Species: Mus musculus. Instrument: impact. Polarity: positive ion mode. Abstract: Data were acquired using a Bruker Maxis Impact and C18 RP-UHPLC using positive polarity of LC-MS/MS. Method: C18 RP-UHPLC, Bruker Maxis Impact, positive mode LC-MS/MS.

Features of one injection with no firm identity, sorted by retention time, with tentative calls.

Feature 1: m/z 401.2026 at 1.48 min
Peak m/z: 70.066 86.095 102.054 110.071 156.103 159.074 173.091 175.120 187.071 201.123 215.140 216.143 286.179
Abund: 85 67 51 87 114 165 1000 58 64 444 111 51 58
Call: Small ions: 173.091 C7H13N2O3+, 102.054 C4H8NO2+. Formula: undetermined. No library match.

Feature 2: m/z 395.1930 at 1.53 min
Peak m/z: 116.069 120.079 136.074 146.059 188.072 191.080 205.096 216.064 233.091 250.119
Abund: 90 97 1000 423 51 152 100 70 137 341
ann: - - [C8H10NO+] [C9H8NO+] - [C10H11N2O2+] [C11H13N2O2+] [C12H10NO3+] [C12H13N2O3+] -
Call: Tentatively Asn-Tyr-Val, CC(C)C(NC(=O)C(Cc1ccc(O)cc1)NC(=O)C(N)CC(N)=O)C(=O)O or a related isomer (C18H26N4O6, [M+H]+).
Ranked candidates for C18H26N4O6 [M+H]+: Asn-Tyr-Val, CC(C)C(NC(=O)C(Cc1ccc(O)cc1)NC(=O)C(N)CC(N)=O)C(=O)O: 0.59 | Tyr-Asn-Val, CC(C)C(NC(=O)C(CC(N)=O)NC(=O)C(N)Cc1ccc(O)cc1)C(=O)O: 0.04 | none of these: 0.37

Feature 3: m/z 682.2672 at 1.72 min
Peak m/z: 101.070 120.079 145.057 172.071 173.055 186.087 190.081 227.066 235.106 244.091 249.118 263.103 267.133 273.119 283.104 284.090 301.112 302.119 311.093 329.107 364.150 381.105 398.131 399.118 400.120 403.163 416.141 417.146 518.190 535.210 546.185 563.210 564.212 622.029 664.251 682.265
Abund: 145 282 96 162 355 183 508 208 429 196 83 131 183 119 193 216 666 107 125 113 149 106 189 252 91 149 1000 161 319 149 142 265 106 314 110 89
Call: Neutral losses: H2O to 664.251. Small ions: 101.070 C4H9N2O+. Formula: undetermined. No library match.

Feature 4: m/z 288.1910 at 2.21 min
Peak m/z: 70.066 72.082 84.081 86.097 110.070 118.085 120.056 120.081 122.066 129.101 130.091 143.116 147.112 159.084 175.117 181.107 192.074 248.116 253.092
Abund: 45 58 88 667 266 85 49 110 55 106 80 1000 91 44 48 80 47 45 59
ann: - - [C5H10N+] [C5H12N+] [C5H8N3+] [C5H12NO2+] - - - [C6H13N2O+] - [C7H15N2O+] [C6H15N2O2+] - - - - - -
Call: Best ion formula, uncertain: C13H26N3O4+. This scan alone may not settle the call.

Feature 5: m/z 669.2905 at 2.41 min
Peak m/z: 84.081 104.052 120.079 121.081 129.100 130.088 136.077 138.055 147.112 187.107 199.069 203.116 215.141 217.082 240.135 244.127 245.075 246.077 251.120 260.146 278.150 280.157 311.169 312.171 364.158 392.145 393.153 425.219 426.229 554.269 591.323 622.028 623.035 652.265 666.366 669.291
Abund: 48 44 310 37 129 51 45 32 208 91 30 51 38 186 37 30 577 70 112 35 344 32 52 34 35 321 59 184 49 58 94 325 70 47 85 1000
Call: Small ions: 147.112 C6H15N2O2+, 138.055 C7H8NO2+, 84.081 C5H10N+. Formula: undetermined. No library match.

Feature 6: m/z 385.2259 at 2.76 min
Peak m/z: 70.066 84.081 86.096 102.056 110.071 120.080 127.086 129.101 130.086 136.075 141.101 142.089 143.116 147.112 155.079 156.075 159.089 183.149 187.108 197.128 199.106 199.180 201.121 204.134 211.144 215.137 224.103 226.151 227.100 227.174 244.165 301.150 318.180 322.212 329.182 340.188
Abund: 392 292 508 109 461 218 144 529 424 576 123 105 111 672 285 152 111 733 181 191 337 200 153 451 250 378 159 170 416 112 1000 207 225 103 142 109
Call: Small ions: 156.075 C6H10N3O2+, 147.112 C6H15N2O2+, 130.086 C6H12NO2+, 86.096 C5H12N+. Formula: undetermined. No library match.

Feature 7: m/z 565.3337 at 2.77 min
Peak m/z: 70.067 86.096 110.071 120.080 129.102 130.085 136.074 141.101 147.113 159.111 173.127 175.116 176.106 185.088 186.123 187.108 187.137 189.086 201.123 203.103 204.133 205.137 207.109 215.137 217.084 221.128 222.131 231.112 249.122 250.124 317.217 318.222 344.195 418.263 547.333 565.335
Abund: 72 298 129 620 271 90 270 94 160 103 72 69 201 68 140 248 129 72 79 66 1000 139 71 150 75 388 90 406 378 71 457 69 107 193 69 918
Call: Small ions: 130.085 C6H12NO2+, 129.102 C6H13N2O+, 86.096 C5H12N+. Formula: undetermined. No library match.

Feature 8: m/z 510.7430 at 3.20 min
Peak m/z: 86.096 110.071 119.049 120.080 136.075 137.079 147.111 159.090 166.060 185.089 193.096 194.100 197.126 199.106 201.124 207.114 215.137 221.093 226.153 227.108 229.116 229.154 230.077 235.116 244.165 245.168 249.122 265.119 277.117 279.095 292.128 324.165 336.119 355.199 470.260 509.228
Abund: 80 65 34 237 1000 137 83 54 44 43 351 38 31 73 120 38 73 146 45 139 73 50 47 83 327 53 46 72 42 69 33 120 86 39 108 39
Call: Small ions: 159.090 C10H11N2+, 86.096 C5H12N+. Formula: undetermined. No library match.

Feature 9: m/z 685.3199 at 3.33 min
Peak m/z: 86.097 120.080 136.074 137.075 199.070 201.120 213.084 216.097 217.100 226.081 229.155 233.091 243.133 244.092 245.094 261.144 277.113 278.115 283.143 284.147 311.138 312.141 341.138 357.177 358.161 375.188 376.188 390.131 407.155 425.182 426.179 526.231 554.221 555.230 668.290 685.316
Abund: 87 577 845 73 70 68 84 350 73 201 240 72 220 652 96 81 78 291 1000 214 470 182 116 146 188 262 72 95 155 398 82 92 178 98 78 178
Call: Small ions: 86.097 C5H12N+. Formula: undetermined. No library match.

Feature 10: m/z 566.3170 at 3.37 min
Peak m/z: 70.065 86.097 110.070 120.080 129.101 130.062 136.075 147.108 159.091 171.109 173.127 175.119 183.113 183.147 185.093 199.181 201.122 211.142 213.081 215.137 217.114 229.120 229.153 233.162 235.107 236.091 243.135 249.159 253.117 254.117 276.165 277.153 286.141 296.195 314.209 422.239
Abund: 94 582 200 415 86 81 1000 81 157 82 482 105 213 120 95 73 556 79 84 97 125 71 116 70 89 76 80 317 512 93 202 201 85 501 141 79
ann: [C4H8N+] [C5H12N+] [C5H8N3+] - [C6H13N2O+] - [C8H10NO+] - [C10H11N2+] - [C8H17N2O2+] [C6H15N4O2+] - [C10H19N2O+] - - [C9H17N2O3+] - [C4H13N4O6+] [C10H19N2O3+] - [C15H17O2+] [C11H21N2O3+] - [C12H15N2O3+] - - [C14H21N2O2+] [C12H17N2O4+] [C16H16NO2+] [C10H22N5O4+] [C15H21N2O3+] [C17H20NO3+] [C15H26N3O3+] [C20H28NO2+] -
Call: Best ion formula, uncertain: C27H44N5O8+.
Ranked candidates for C27H43N5O8 [M+H]+: CC(C)CC(N)C(=O)NC(CO)C(=O)NC(CC(C)C)C(=O)NC(Cc1ccc(O)cc1)C(=O)NC(C)C(=O)O: 0.20 | none of these: 0.80

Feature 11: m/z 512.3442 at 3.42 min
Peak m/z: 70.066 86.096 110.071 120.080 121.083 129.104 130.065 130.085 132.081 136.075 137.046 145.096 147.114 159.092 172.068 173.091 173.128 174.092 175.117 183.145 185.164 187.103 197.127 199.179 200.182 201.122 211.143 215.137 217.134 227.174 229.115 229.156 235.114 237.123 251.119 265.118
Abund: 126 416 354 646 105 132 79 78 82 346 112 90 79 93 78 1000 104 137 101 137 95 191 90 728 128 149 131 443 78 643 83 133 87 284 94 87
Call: Small ions: 173.091 C7H13N2O3+, 145.096 C6H13N2O2+, 132.081 C9H10N+, 130.065 C9H8N+, 86.096 C5H12N+. Formula: undetermined. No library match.

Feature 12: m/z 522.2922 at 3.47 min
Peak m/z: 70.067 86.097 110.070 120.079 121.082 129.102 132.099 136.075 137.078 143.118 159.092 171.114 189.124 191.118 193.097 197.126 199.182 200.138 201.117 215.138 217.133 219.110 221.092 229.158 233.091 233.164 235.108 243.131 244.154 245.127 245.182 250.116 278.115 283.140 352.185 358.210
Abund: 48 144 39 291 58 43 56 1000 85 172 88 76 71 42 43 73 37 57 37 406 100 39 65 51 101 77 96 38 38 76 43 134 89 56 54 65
ann: - - - - - [C6H13N2O+] - [C8H10NO+] - [C7H15N2O+] - - - [C11H15N2O+] [C10H13N2O2+] - - [C9H18N3O2+] - [C10H19N2O3+] [C13H17N2O+] - [C11H13N2O3+] [C16H21O+] [C12H13N2O3+] [C14H21N2O+] - - - [C14H17N2O2+] - [C12H16N3O3+] - - [C17H26N3O5+] [C20H28N3O3+]
Call: Best ion formula, uncertain: C25H40N5O7+.
Ranked candidates for C25H39N5O7 [M+H]+: CC(C)CC(NC(=O)C(CC(C)C)NC(=O)CNC(=O)CNC(=O)C(N)Cc1ccc(O)cc1)C(=O)O: 0.30 | none of these: 0.70

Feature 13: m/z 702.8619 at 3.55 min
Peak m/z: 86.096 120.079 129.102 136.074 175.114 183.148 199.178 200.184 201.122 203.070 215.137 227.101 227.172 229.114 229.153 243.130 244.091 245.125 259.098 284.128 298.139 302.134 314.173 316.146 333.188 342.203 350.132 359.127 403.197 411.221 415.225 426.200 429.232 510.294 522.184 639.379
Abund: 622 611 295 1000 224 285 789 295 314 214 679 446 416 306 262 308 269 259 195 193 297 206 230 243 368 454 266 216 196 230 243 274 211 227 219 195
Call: Small ions: 129.102 C6H13N2O+, 86.096 C5H12N+. Formula: undetermined. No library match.

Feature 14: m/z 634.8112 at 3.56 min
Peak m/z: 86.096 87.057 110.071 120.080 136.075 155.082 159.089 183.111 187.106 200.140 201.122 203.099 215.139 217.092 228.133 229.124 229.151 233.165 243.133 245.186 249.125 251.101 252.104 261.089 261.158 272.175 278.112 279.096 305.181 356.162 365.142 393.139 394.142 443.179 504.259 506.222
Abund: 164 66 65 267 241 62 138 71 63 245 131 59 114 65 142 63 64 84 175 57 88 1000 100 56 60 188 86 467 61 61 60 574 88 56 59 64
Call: Small ions: 86.096 C5H12N+. Formula: undetermined. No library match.

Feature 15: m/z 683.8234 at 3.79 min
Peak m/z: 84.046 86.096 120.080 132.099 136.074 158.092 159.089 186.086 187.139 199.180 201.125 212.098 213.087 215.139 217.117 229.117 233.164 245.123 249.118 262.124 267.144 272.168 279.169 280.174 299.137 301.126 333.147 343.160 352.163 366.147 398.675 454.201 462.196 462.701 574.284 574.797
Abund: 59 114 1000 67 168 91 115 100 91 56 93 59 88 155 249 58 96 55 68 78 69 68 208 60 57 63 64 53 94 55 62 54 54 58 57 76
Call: Small ions: 86.096 C5H12N+. Formula: undetermined. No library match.

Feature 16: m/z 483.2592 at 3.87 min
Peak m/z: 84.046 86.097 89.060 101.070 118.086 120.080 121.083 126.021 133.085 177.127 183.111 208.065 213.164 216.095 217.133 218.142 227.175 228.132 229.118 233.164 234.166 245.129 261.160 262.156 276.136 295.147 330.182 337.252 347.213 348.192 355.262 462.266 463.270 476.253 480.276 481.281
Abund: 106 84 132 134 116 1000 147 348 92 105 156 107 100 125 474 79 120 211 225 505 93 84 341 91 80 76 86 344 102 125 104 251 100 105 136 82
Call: Small ions: 118.086 C5H12NO2+, 101.070 C4H9N2O+. Formula: undetermined. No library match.
